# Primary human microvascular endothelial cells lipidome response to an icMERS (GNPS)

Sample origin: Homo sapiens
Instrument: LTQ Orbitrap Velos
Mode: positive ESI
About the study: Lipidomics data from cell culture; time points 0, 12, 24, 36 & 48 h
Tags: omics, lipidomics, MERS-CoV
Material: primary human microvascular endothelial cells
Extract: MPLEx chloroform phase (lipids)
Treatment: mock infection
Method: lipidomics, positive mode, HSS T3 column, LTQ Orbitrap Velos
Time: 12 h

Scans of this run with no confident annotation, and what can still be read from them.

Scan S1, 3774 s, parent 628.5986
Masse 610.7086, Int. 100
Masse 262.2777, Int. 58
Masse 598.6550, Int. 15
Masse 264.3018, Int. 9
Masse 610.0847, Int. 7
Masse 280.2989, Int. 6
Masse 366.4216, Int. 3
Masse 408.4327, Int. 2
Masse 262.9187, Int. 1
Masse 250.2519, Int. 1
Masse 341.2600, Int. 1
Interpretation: Ion formula C42H78NO2+; adduct and structure open. This scan alone may not settle the call. Much of the strong signal is not assigned to this ion.

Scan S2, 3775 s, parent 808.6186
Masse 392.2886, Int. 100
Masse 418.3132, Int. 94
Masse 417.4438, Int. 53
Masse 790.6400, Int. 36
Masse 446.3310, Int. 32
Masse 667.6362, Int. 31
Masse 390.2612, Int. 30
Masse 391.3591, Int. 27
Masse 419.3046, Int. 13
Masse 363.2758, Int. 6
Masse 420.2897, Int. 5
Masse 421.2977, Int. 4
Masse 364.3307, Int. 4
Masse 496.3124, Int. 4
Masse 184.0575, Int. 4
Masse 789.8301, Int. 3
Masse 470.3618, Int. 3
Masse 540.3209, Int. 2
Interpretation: Ion formula probably C47H87NO7P+.

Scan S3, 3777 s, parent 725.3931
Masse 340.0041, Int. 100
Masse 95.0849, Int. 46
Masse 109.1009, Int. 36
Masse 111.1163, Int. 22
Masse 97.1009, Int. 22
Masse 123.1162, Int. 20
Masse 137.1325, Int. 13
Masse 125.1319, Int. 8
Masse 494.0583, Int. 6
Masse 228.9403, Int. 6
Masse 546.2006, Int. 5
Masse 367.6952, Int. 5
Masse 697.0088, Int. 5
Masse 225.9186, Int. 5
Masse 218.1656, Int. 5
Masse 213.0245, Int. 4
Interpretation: Small ions: 137.1325 C10H17+, 125.1319 C9H17+, 123.1162 C9H15+, 111.1163 C8H15+, 109.1009 C8H13+, 97.1009 C7H13+, 95.0849 C7H11+.

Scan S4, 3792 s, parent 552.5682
Masse 496.2673, Int. 100
Masse 534.5553, Int. 61
Masse 268.2990, Int. 50 C18H38N+
Masse 506.5285, Int. 47 C34H68NO+ (C2H6O lost)
Masse 440.2054, Int. 38
Masse 253.2521, Int. 32 C17H33O+
Masse 267.2670, Int. 26 C18H35O+
Masse 284.2934, Int. 21 C18H38NO+
Masse 285.2985, Int. 21
Masse 95.0849, Int. 20 C7H11+
Masse 109.1007, Int. 18 C8H13+
Masse 452.4458, Int. 17 C29H58NO2+
Masse 286.3134, Int. 13
Masse 123.1164, Int. 12 C9H15+
Masse 495.2678, Int. 12
Masse 97.1006, Int. 11 C7H13+
Masse 439.2038, Int. 9
Masse 137.1323, Int. 8 C10H17+
Interpretation: Ion formula probably C36H74NO2+.

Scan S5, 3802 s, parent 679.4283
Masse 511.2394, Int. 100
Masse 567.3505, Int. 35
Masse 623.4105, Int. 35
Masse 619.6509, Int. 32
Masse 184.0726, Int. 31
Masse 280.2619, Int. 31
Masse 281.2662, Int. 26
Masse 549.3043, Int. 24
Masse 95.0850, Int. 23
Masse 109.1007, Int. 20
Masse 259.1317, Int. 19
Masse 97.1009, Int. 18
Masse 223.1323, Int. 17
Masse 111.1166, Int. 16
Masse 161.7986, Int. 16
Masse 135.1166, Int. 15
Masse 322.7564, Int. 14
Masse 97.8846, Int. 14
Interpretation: Small ions: 135.1166 C10H15+, 111.1166 C8H15+, 109.1007 C8H13+, 97.1009 C7H13+, 95.0850 C7H11+.

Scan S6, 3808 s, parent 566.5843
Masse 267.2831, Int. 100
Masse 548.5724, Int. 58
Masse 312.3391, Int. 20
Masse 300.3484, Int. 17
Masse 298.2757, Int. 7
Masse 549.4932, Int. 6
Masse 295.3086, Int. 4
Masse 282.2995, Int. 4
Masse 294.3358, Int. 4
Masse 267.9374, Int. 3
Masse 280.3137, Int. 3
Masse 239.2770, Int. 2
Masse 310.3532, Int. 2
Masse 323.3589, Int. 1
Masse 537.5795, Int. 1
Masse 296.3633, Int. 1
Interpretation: Ion formula probably C37H76NO2+.

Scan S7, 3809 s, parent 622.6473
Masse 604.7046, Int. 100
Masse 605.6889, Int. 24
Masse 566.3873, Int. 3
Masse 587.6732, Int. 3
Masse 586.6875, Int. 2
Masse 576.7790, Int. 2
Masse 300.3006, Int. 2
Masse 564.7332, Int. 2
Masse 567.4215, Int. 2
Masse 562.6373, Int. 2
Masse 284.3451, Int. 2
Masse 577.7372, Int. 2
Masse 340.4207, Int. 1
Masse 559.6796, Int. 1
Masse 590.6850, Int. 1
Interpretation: Ion formula probably C41H84NO2+. This scan alone may not settle the call.

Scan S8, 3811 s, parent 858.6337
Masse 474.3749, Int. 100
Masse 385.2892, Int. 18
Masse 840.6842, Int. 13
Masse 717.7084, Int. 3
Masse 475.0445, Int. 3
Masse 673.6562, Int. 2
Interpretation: Ion formula C51H89NO7P+; adduct and structure open. This scan alone may not settle the call.

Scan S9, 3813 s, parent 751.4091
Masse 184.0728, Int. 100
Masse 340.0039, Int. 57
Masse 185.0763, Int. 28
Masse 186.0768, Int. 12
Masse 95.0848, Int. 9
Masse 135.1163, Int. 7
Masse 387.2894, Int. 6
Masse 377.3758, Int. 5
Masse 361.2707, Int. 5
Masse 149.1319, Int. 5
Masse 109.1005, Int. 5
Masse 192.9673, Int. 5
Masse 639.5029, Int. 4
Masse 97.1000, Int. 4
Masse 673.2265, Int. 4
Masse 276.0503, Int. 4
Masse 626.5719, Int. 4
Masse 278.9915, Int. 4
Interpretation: Small ions: 135.1163 C10H15+, 95.0848 C7H11+.

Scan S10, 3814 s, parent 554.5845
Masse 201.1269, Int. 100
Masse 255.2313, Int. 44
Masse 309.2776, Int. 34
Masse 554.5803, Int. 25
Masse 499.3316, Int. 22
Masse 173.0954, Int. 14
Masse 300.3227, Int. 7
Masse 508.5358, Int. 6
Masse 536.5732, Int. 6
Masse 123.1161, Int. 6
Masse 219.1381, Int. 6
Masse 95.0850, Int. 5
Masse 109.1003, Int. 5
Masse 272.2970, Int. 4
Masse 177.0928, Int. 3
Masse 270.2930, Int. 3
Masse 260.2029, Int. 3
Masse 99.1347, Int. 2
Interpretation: Ion formula probably C36H76NO2+. This scan alone may not settle the call.

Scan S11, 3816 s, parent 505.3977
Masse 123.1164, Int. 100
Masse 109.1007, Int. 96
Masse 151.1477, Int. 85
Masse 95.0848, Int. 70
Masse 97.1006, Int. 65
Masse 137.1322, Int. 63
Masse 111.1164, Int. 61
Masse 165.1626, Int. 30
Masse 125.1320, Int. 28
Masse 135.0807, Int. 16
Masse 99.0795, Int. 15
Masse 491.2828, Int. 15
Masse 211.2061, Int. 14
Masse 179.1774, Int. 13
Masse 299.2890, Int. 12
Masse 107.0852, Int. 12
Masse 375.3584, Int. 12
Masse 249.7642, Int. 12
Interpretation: Tentative formulas, best first: C30H53N2O4+, score 0.84. The first would be C30H52N2O4 as [M+H]+. Assuming C30H53N2O4+: fragment formulas: 375.3584 C21H47N2O3+, 165.1626 C12H21+, 151.1477 C11H19+, 137.1322 C10H17+, 135.0807 C9H11O+, 125.1320 C9H17+, 123.1164 C9H15+, 111.1164 C8H15+, 109.1007 C8H13+, 107.0852 C8H11+, 99.0795 C6H11O+, 97.1006 C7H13+, 95.0848 C7H11+.

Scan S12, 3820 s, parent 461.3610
Masse 149.0229, Int. 100 C8H5O3+
Masse 123.1166, Int. 7 C9H15+
Masse 109.1006, Int. 7 C8H13+
Masse 95.0853, Int. 5 C7H11+
Masse 111.1164, Int. 5 C8H15+
Masse 97.1009, Int. 4
Masse 362.3803, Int. 4
Masse 163.1467, Int. 3
Masse 167.0695, Int. 3
Masse 151.1488, Int. 3
Masse 135.1170, Int. 3
Masse 121.1012, Int. 3
Masse 165.1615, Int. 3
Masse 167.0321, Int. 2
Masse 125.0956, Int. 2
Masse 177.1640, Int. 2
Masse 109.8895, Int. 2
Masse 305.9171, Int. 2
Interpretation: Ion C29H49O4+, likely [M+H]+ of C29H48O4; structure open.
Chance of each structure for C29H48O4 [M+H]+: 1-O-decyl 2-O-undecyl benzene-1,2-dicarboxylate, CCCCCCCCCCCOC(=O)c1ccccc1C(=O)OCCCCCCCCCC: 0.19; 2-henicosoxycarbonylbenzoic acid, CCCCCCCCCCCCCCCCCCCCCOC(=O)c1ccccc1C(=O)O: 0.07; 1-O-decyl 2-O-(9-methyldecyl) benzene-1,2-dicarboxylate, CCCCCCCCCCOC(=O)c1ccccc1C(=O)OCCCCCCCCC(C)C: 0.03; none of these: 0.71

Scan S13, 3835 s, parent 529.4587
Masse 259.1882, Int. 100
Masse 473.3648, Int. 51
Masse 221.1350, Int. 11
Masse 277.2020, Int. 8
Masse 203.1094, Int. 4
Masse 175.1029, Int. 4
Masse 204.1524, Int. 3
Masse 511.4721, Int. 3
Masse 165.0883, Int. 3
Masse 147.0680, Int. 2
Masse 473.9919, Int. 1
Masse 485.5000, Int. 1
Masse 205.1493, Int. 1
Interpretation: Ion formula C35H61O3+; adduct and structure open. This scan alone may not settle the call. Much of the strong signal is not assigned to this ion.

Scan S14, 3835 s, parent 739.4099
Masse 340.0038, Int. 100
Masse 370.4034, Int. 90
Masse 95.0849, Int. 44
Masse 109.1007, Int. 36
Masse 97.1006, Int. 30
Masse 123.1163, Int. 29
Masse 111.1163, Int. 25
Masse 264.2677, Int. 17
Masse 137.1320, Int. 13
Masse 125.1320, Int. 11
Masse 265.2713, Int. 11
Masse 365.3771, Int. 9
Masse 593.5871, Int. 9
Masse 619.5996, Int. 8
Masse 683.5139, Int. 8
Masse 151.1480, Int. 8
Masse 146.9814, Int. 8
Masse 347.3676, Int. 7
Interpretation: Small ions: 151.1480 C11H19+, 137.1320 C10H17+, 125.1320 C9H17+, 123.1163 C9H15+, 111.1163 C8H15+, 109.1007 C8H13+, 97.1006 C7H13+, 95.0849 C7H11+.

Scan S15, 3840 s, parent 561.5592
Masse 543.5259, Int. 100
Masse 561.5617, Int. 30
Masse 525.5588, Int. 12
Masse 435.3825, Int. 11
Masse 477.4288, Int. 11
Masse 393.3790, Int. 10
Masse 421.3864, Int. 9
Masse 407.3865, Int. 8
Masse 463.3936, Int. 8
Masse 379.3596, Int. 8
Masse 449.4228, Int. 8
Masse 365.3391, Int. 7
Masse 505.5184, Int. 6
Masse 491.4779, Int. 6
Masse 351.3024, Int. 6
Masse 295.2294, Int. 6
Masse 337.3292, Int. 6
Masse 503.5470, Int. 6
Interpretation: Ion formula probably C38H73O2+. This scan alone may not settle the call. Much of the strong signal is not assigned to this ion.

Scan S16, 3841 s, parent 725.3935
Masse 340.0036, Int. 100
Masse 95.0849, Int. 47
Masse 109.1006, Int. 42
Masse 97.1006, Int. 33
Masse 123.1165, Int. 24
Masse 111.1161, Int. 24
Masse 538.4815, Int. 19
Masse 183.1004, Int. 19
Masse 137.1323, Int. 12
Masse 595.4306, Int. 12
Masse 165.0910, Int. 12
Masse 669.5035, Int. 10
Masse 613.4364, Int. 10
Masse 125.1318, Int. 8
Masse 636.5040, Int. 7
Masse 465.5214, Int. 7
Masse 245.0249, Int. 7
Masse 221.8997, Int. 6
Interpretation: Small ions: 165.0910 C10H13O2+, 137.1323 C10H17+, 125.1318 C9H17+, 123.1165 C9H15+, 111.1161 C8H15+, 109.1006 C8H13+, 97.1006 C7H13+, 95.0849 C7H11+.

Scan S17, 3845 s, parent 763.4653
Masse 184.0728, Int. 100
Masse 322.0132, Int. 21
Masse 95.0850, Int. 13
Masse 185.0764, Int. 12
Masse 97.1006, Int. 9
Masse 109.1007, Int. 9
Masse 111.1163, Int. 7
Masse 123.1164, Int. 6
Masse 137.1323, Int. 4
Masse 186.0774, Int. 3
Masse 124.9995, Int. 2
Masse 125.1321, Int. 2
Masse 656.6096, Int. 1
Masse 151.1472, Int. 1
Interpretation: Small ions: 123.1164 C9H15+, 111.1163 C8H15+, 109.1007 C8H13+, 97.1006 C7H13+, 95.0850 C7H11+.

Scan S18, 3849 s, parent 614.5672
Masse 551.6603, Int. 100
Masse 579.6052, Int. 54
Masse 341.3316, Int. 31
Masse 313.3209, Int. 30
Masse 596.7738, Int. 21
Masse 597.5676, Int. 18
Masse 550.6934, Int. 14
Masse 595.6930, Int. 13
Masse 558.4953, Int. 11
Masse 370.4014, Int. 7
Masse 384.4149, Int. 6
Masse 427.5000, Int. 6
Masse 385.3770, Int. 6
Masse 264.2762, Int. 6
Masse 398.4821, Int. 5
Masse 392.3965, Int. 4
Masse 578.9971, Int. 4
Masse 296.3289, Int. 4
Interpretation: Ion formula probably C37H76NO5+. This scan alone may not settle the call. Much of the strong signal is not assigned to this ion.

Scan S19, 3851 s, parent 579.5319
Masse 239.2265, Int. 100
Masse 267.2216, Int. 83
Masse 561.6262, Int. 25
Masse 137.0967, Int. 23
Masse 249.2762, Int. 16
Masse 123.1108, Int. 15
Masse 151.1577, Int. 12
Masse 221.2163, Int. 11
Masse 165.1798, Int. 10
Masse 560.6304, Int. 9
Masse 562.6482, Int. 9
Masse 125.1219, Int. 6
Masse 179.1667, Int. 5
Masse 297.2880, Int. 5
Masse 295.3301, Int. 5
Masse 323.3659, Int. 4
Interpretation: Ion formula C37H71O4+; adduct and structure open. This scan alone may not settle the call.

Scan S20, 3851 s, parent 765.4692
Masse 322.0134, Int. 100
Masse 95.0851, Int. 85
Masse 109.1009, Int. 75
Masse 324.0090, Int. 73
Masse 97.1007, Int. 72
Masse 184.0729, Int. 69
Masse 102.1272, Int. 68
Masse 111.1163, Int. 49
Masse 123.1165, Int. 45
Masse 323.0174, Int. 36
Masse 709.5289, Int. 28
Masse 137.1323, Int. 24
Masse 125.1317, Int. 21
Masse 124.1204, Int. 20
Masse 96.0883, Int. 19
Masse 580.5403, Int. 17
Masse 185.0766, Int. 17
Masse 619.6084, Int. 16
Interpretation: Small ions: 137.1323 C10H17+, 125.1317 C9H17+, 123.1165 C9H15+, 111.1163 C8H15+, 109.1009 C8H13+, 102.1272 C6H16N+, 97.1007 C7H13+, 95.0851 C7H11+.

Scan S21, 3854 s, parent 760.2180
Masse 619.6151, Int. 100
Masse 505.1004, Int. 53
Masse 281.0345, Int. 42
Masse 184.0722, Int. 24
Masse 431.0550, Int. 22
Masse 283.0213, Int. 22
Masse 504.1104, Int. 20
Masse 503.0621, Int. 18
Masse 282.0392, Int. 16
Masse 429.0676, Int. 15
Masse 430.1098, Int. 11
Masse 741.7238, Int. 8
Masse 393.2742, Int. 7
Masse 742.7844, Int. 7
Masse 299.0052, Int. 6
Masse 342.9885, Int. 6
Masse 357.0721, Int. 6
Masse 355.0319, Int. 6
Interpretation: Likely siloxane background ion. This scan alone may not settle the call.

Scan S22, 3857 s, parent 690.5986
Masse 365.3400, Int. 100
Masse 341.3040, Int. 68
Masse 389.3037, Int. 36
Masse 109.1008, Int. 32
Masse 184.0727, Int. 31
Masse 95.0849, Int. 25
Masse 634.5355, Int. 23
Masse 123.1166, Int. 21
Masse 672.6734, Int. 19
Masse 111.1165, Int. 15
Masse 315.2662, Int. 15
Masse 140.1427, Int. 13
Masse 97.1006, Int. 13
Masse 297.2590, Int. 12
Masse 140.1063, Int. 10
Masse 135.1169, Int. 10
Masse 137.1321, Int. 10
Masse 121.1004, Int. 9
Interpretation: Mass differences fit C4H8 to 634.5355. Tentative formulas, best first: C43H80NO5+, score 0.77. Assuming C43H80NO5+: main product ions: 634.5355 C39H72NO5+, 389.3037 C25H41O3+, 365.3400 C24H45O2+, 341.3040 C21H41O3+, 315.2662 C22H35O+, 137.1321 C10H17+, 135.1169 C10H15+, 123.1166 C9H15+, 121.1004 C9H13+, 111.1165 C8H15+, 109.1008 C8H13+, 97.1006 C7H13+, 95.0849 C7H11+.

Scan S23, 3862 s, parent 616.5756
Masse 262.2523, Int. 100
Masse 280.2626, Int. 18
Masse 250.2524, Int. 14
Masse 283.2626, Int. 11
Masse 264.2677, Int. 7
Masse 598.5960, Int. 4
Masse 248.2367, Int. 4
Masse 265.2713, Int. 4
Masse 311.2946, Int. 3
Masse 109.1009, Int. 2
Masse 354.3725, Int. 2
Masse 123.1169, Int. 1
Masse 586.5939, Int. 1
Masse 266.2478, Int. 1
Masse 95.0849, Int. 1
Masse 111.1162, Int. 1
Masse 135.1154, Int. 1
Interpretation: Ion formula probably C37H76NO5+. The selected precursor is its M+2 isotope peak.

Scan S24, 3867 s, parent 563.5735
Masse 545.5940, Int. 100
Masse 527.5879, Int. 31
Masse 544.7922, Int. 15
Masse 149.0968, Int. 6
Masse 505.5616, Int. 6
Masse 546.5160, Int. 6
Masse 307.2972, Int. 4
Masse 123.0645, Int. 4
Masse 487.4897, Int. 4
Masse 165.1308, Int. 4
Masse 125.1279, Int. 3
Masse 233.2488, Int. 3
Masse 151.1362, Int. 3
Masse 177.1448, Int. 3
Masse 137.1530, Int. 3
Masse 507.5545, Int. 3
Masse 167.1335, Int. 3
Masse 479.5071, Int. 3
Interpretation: Ion formula C38H75O2+; adduct and structure open. This scan alone may not settle the call. Much of the strong signal is not assigned to this ion.

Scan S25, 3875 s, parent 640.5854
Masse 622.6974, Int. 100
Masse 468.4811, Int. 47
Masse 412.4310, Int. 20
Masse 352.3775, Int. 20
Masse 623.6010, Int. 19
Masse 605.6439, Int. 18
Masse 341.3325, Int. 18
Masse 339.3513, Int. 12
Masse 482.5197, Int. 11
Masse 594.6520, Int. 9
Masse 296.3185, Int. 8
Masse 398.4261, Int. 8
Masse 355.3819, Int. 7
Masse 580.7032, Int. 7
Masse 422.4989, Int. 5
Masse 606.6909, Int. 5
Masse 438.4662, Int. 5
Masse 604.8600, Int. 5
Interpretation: Ion formula probably C39H78NO5+. Much of the strong signal is not assigned to this ion.
